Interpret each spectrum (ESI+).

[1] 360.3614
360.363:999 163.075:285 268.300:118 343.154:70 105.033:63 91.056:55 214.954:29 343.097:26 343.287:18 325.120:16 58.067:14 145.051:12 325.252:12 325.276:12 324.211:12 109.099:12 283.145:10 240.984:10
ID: Ion formula C25H46N+; adduct and structure open. Retention 162 s.

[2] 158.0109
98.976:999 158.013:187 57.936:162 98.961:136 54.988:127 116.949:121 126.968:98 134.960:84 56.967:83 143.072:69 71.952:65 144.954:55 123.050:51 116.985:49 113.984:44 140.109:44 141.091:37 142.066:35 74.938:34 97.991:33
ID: Likely inorganic or metal-containing ion. Retention 839 s.

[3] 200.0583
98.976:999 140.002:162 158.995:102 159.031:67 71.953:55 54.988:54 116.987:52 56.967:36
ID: Reads as calcium adduct ion (CaC7H14NO3+). Retention 58 s.

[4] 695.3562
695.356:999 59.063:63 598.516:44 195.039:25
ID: Tentative composition C35H57N2O8P2+. This ion alone may not settle the call. Retention 167 s.

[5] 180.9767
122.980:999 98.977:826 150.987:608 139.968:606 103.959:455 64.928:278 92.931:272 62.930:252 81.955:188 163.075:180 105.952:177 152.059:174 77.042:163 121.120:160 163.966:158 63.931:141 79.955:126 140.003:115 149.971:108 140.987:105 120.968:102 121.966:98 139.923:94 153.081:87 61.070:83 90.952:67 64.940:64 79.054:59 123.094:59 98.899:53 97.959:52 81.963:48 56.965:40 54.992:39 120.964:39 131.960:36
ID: Likely inorganic or metal-containing ion. Retention 685 s.

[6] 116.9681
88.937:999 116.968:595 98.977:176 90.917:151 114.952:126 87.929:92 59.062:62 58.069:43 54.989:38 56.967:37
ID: Likely inorganic or metal-containing ion. Retention 400 s.

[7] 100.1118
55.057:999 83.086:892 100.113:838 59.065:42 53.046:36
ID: Ion formula C6H14N+; adduct and structure open. Retention 149 s.

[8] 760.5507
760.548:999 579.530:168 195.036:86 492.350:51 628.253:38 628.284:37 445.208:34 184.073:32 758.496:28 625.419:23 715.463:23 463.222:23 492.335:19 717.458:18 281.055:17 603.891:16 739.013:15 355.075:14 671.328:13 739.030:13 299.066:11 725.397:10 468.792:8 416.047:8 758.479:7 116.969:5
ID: Tentative composition C41H79NO9P+. Retention 449 s.

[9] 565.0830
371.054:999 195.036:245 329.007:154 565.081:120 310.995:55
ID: Candidate ion formulas, none certain: C27H22N2O8PS+ 0.13. Retention 840 s.

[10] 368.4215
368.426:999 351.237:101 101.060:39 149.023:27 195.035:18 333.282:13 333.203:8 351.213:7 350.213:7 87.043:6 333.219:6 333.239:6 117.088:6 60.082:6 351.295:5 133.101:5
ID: Tentative composition C25H54N+. Retention 398 s.

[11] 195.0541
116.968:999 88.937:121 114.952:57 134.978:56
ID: Likely inorganic or metal-containing ion. Retention 1048 s.

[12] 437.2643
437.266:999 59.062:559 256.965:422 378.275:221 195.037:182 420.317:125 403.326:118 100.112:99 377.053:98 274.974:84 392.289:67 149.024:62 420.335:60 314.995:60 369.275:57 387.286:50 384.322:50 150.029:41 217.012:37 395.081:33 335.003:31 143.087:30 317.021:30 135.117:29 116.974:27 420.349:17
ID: Fragments with one fitting formula: 143.087 C11H11+, 135.117 C10H15+, 100.112 C6H14N+. Retention 378 s.

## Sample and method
Sample origin: Homo sapiens
Study design: Serum from breast cancer patients was profiled by untargeted metabolomics and lipidomics before and after 3 months of aromatase inhibitor therapy. Half of the patients stopped treatment within 6 months because of arthralgia; the other half stayed on therapy for at least 24 months without significant arthralgia. The aim is to find the effects of therapy and profile changes linked to symptoms.
Run details: material: lipid standards; run type: standard; method: positive mode
Project: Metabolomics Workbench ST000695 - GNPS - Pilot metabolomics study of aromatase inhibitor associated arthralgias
